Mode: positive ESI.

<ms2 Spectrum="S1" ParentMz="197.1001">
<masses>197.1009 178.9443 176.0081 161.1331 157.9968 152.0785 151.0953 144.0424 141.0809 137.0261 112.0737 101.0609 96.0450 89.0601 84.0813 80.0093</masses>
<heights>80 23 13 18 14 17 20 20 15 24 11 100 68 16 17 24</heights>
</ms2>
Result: Precursor loses CH3NO to 152.0785, CH2O2 to 151.0953. Elutes at 0.7 min.

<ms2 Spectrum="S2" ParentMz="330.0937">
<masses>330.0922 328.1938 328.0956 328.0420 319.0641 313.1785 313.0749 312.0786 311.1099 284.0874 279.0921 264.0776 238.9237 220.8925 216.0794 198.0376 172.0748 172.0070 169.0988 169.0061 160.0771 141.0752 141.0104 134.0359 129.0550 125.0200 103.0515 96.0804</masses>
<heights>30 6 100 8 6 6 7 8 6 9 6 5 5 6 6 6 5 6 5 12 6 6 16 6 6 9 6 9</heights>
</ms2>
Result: By mass alone: 129.0550 C6H9O3+, 96.0804 C6H10N+. Elutes at 2.1 min.

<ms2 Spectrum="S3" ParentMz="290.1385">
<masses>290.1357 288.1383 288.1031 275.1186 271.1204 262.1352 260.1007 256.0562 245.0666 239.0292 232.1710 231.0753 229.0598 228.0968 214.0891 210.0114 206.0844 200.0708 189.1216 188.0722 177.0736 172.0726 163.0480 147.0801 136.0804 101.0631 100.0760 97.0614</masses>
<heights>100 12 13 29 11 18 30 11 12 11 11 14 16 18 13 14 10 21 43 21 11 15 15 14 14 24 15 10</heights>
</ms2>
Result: Best ion formula, uncertain: C16H20NO4+. Elutes at 2.2 min.

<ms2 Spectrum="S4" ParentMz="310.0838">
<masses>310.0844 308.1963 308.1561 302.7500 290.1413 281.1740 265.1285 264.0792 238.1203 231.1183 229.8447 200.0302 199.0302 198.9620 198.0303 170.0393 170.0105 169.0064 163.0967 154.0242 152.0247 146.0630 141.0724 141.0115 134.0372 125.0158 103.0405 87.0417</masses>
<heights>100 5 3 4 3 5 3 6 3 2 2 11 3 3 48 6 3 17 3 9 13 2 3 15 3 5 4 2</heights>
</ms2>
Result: C15H17ClNO4+; most likely C15H16ClNO4 as [M+H]+. No structure assigned. Class: Carboxylic acids and derivatives. Confidence 0.89. Elutes at 2.4 min.
Possible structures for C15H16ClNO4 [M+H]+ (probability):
- O=C(O)CC1=CCCN(C(C(=O)O)c2ccccc2Cl)C1 (in silico) 12%
- O=C(O)CC1=CCN(C(C(=O)O)c2ccccc2Cl)CC1 (in silico) 3%
- other 85%
Annotated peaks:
- m/z 310.0844 C15H17ClNO4+ precursor
- m/z 264.0792 C14H15ClNO2+ (CH2O2 lost)
- m/z 199.0302 C13H8Cl+
- m/z 198.0303 C9H9ClNO2+
- m/z 134.0372 C5H9ClNO+
- m/z 125.0158 C7H6Cl+

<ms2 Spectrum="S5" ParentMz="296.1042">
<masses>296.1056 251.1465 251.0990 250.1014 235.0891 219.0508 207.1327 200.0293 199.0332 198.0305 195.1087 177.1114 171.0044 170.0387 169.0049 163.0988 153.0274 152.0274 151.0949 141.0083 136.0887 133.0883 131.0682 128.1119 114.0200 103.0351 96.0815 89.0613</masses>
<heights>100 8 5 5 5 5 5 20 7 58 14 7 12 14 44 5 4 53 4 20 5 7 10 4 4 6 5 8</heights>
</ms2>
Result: Best ion formula, uncertain: C15H19ClNO3+. Elutes at 2.4 min.

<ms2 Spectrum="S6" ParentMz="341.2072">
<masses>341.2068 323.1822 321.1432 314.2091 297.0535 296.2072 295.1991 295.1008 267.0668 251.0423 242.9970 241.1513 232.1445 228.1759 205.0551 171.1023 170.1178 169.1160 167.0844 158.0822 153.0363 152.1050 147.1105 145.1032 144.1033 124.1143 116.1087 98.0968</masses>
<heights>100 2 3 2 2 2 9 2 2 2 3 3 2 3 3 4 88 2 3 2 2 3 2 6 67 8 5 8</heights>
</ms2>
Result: By mass alone: 170.1178 C9H16NO2+, 98.0968 C6H12N+. Elutes at 2.7 min.

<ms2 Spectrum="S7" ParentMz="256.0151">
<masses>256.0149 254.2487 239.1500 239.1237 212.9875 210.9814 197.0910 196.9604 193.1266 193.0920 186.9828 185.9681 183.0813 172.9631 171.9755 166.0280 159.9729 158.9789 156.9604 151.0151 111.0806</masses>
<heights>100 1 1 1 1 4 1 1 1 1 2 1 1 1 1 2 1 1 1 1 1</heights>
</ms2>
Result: Composition C9H8Cl2N5+; not identified further. Elutes at 2.9 min.

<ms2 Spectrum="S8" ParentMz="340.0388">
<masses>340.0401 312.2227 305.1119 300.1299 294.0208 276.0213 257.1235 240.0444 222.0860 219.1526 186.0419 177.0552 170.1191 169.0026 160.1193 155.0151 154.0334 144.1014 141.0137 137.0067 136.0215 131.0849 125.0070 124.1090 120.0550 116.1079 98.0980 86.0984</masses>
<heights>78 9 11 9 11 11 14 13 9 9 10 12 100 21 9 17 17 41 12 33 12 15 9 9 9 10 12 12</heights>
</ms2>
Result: Precursor loses CH2O2 + H2O to 276.0213. By mass alone: 131.0849 C10H11+, 120.0550 C6H6N3+. Elutes at 3.1 min.

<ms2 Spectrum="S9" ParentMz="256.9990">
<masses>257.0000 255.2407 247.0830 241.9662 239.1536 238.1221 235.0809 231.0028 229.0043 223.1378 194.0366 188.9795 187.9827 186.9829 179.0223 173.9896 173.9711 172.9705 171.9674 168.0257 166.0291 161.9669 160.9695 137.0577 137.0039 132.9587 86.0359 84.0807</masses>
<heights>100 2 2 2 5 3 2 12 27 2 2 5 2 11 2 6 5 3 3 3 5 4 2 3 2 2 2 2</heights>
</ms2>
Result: Tentatively 3-amino-6-(2,3-dichlorophenyl)-4H-1,2,4-triazin-5-one, Nc1nnc(-c2cccc(Cl)c2Cl)c(=O)[nH]1 (C9H6Cl2N4O, [M+H]+). Class: Benzene and substituted derivatives. Confidence 0.69. Elutes at 3.2 min.
Possible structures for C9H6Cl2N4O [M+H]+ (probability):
- 3-amino-6-(2,3-dichlorophenyl)-4H-1,2,4-triazin-5-one, Nc1nnc(-c2cccc(Cl)c2Cl)c(=O)[nH]1 69%
- other 31%
Annotated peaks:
- m/z 257.0000 C9H7Cl2N4O+ precursor
- m/z 229.0043 C8H7Cl2N4+ (CO lost)
- m/z 186.9829 C7H5Cl2N2+ (C2H2N2O lost)
- m/z 166.0291 C8H7ClN2+•
- m/z 137.0577 C6H7N3O+•

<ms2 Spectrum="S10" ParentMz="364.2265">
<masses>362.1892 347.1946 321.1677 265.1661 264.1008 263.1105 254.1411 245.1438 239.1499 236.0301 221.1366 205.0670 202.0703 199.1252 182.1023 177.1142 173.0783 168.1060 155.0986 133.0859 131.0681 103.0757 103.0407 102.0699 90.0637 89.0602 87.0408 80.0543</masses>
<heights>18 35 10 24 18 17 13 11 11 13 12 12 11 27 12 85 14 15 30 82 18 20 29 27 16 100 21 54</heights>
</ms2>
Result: Best ion formula, uncertain: C24H30NO2+. Much of the strong signal is not assigned to this ion. Elutes at 3.3 min.

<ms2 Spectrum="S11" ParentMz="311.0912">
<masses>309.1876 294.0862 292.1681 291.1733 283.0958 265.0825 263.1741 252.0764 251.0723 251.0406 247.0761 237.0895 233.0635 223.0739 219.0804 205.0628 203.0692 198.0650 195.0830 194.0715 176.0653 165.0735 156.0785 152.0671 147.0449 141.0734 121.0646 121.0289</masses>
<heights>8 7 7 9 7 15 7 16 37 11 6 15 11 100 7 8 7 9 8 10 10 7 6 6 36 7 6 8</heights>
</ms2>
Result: Best ion formula, uncertain: C18H15O5+. This scan alone may not settle the call. Confidence 0.79. Elutes at 3.3 min.
Annotated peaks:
- m/z 283.0958 C17H15O4+ (CO lost)
- m/z 247.0761 C17H11O2+ (CH2O2 + H2O lost)
- m/z 237.0895 C16H13O2+ (C2H2O3 lost)
- m/z 223.0739 C15H11O2+ (C3H4O3 lost)
- m/z 219.0804 C16H11O+ (C2H4O4 lost)
- m/z 203.0692 C12H11O3+
- m/z 194.0715 C14H10O+•
- m/z 121.0646 C8H9O+
- m/z 121.0289 C7H5O2+

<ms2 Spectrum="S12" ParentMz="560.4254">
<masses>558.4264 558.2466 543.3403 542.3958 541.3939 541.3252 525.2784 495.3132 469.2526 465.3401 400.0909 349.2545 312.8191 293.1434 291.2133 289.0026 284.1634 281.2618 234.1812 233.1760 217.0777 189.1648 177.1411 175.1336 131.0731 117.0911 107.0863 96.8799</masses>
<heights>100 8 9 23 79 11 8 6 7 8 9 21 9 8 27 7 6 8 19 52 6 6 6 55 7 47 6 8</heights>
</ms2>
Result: By mass alone: 117.0911 C6H13O2+, 107.0863 C8H11+. Elutes at 4.8 min.

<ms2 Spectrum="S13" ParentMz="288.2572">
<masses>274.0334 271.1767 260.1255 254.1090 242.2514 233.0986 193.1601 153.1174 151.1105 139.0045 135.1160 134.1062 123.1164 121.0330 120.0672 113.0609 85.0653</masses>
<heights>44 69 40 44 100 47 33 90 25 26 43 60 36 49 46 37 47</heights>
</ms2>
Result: Precursor loses CH2O2 to 242.2514. By mass alone: 85.0653 C5H9O+. Elutes at 4.8 min.

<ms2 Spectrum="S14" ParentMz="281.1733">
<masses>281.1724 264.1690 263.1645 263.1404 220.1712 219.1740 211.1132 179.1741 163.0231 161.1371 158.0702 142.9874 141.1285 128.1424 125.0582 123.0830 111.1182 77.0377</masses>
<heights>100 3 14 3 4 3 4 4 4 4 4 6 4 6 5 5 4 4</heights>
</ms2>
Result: Best ion formula, uncertain: C14H26NaO4+. This scan alone may not settle the call. Elutes at 4.9 min.

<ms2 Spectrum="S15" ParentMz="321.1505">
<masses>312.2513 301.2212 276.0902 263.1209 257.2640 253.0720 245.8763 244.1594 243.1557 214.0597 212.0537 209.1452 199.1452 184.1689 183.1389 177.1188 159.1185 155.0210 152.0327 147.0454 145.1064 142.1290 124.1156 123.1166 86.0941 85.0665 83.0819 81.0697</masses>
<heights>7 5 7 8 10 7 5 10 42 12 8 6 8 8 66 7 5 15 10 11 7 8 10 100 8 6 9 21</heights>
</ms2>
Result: By mass alone: 123.1166 C9H15+, 81.0697 C6H9+. Elutes at 5.0 min.

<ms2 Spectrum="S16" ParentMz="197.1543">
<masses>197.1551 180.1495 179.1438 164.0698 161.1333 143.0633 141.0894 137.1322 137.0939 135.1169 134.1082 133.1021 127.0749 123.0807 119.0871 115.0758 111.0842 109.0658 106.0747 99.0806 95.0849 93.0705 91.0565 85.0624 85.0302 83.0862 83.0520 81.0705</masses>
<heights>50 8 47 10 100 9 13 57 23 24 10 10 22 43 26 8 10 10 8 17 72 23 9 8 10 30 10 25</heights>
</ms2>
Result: Composition C12H21O2+; not identified further. Confidence 1.00. Elutes at 5.2 min.
Annotated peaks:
- m/z 197.1551 C12H21O2+ precursor
- m/z 179.1438 C12H19O+ (H2O lost)
- m/z 137.1322 C10H17+ (C2H4O2 lost)
- m/z 135.1169 C10H15+ (C2H6O2 lost)
- m/z 127.0749 C7H11O2+ (C5H10 lost)
- m/z 123.0807 C8H11O+ (C4H10O lost)
- m/z 115.0758 C6H11O2+ (C6H10 lost)
- m/z 99.0806 C6H11O+ (C6H10O lost)
- m/z 95.0849 C7H11+
- m/z 93.0705 C7H9+
- m/z 83.0862 C6H11+
- m/z 81.0705 C6H9+

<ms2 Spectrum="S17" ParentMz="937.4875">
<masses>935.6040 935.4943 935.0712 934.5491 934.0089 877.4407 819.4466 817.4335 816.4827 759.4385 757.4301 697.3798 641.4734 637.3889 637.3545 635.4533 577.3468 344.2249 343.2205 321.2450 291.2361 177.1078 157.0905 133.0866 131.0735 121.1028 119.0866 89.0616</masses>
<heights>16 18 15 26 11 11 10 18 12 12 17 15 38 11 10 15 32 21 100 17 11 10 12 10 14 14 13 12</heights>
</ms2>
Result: Unknown. Elutes at 6.7 min.

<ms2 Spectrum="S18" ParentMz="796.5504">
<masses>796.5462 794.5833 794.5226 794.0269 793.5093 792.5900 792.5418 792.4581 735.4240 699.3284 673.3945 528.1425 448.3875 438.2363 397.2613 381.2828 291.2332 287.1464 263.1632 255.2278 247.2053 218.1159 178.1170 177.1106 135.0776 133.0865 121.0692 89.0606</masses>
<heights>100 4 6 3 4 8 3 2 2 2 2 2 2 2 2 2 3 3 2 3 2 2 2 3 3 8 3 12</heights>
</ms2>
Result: No confident match or formula. Elutes at 6.9 min.

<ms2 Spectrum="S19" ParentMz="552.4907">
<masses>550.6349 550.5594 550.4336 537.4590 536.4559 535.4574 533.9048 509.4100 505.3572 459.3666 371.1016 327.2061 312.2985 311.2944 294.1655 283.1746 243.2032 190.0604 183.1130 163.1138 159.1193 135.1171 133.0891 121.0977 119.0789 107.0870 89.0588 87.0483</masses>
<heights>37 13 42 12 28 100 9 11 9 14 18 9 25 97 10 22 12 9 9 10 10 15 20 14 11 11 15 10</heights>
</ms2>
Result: By mass alone: 135.1171 C10H15+, 89.0588 C4H9O2+. Elutes at 8.5 min.

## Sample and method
Source: Homo sapiens
Mass spectrometer: maXis
Study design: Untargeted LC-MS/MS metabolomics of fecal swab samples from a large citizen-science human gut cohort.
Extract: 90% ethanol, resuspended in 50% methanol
Clinical group: unhealthy (not otherwise specified)
Material: feces
Dataset: AmericanGut3K dataset
